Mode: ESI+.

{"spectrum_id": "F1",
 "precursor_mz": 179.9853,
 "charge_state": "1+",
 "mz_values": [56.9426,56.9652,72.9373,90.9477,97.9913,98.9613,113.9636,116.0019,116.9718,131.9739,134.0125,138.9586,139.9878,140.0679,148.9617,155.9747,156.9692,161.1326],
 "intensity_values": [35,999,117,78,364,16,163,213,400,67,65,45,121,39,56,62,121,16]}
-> Likely inorganic or metal-containing ion. (p = 0.80). RT = 341 s

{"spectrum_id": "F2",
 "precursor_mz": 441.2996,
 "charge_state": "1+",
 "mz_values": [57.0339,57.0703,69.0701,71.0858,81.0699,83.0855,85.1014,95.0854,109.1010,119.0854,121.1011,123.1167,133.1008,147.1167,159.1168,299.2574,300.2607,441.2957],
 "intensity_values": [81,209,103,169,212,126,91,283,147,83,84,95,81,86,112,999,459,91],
 "ion": ["C3H5O+","C4H9+","C5H9+","C5H11+","C6H9+","C6H11+","C6H13+","C7H11+","C8H13+","C9H11+","C9H13+","C9H15+","C10H13+","C11H15+","C12H15+","C18H35O3+ loss of C10H6O","","C28H41O4+ (precursor)"]}
-> C28H41O4+; most likely C28H40O4 as [M+H]+. No structure assigned. This scan alone may not settle the call. (p = 0.77). RT = 341 s

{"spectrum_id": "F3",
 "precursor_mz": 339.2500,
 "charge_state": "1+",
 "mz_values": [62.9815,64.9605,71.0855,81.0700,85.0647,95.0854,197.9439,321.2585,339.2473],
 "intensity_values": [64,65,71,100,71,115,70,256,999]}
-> Low-mass fragments fit 95.0854 C7H11+, 85.0647 C5H9O+, 81.0700 C6H9+, 71.0855 C5H11+. Formula: undetermined. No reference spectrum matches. RT = 342 s

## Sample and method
Organism: Mus musculus
Acquired on: Q Exactive
Strain: C57BL/6N
Extract: methanol-water (1:1)
Material: stool
Time: pre sleep deprivation
Method: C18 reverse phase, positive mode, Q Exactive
Latitude and longitude as deposited: 42.06 N, 87.67 W
Sleep: sleep deprivation
Treatment: MV
Title: ONR Primary - Stool
Keywords: sleep, GNPS, ONR, Stool, Metabolomics
Repository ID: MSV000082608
